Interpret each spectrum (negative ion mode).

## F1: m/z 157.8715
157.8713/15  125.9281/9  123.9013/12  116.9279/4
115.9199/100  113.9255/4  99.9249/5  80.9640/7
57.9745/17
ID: Likely inorganic or metal-containing ion. Confidence 0.80. The spectrum may be mixed. Observed at 15.4 min. Collision energy 30.

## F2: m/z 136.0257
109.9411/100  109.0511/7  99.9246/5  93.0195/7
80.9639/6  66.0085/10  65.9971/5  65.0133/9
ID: Ion C4H2N5O-, likely [M-H]- of C4H3N5O; structure open. The spectrum may be mixed. Observed at 15.5 min. Collision energy 30.

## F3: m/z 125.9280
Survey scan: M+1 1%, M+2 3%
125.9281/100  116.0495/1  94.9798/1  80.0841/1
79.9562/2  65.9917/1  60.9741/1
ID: Likely inorganic or metal-containing ion. A better scan would help confirm this. Confidence 0.78. Observed at 15.5 min. Collision energy 30.

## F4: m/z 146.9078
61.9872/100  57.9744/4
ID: Likely inorganic or metal-containing ion. A better scan would help confirm this. Confidence 0.78. The spectrum may be mixed. Observed at 15.5 min. Collision energy 30.

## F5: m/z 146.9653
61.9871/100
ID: Likely inorganic or metal-containing ion. A better scan would help confirm this. Confidence 0.78. Observed at 15.5 min. Collision energy 30.

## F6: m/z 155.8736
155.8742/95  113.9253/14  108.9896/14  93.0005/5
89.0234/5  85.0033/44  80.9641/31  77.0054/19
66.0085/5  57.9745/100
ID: Likely inorganic or metal-containing ion. A better scan would help confirm this. Confidence 0.78. Observed at 15.5 min. Collision energy 30.

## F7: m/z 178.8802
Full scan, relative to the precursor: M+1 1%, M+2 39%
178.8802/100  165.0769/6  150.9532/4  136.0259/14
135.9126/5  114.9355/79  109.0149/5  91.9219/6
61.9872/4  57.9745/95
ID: Likely inorganic or metal-containing ion. Confidence 0.80. Observed at 15.5 min. Collision energy 30.

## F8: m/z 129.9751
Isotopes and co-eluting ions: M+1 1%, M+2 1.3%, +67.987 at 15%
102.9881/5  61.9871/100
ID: Likely inorganic or metal-containing ion. Confidence 0.80. Observed at 15.5 min. Collision energy 30.

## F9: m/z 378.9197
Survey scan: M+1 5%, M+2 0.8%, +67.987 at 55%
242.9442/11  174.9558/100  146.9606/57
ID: Ranked ion formulas (unconfirmed): C7H9BrClN2O9- (score 0.64, explains 90%); C11H5Cl2N2O7S- (score 0.17, explains 100%). If C7H9BrClN2O9-: peaks explained: 242.9442 C6H9BrClO3-, 174.9558 C4ClN2O4-, 146.9606 C3ClN2O3-. Observed at 15.5 min. Collision energy 30.

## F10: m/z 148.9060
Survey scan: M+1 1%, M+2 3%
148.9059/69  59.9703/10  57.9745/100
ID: Likely inorganic or metal-containing ion. A better scan would help confirm this. Confidence 0.78. Observed at 15.5 min. Collision energy 30.

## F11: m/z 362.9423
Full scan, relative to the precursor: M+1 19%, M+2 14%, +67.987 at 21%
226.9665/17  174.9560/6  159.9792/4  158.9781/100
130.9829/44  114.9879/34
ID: Likely inorganic or metal-containing ion. Confidence 0.80. Observed at 15.5 min. Collision energy 30.

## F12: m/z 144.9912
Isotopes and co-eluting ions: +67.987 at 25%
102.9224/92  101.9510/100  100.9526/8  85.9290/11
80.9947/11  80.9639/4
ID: Likely inorganic or metal-containing ion. Confidence 0.80. Observed at 15.5 min. Collision energy 30.

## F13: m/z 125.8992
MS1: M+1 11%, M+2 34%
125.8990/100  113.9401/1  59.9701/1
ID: Likely inorganic or metal-containing ion. A better scan would help confirm this. Confidence 0.78. Observed at 15.5 min. Collision energy 30.

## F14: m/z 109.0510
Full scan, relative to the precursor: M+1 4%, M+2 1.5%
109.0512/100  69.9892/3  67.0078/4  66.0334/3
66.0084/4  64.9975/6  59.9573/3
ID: Best ion formula, uncertain: C3H9O4-. A better scan would help confirm this. Observed at 15.5 min. Collision energy 30.

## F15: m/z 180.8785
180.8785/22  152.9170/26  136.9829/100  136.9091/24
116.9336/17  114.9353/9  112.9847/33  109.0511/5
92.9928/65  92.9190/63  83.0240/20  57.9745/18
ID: Likely inorganic or metal-containing ion. Confidence 0.80. The spectrum may be mixed. Observed at 15.5 min. Collision energy 30.

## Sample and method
Organism: Homo sapiens
Acquired on: Thermo Q Exactive Orbitrap
Sample metadata: method: negative mode, reversed phase; material: cultured cells; strain: T24 bladder cancer cell line; time: 24 h; treatment: Hypoxia plus glucose restriction; chromatography: Reversed phase; Acquity UPLC HSS T3 (150 x 2.1mm,1.8um)
Dataset: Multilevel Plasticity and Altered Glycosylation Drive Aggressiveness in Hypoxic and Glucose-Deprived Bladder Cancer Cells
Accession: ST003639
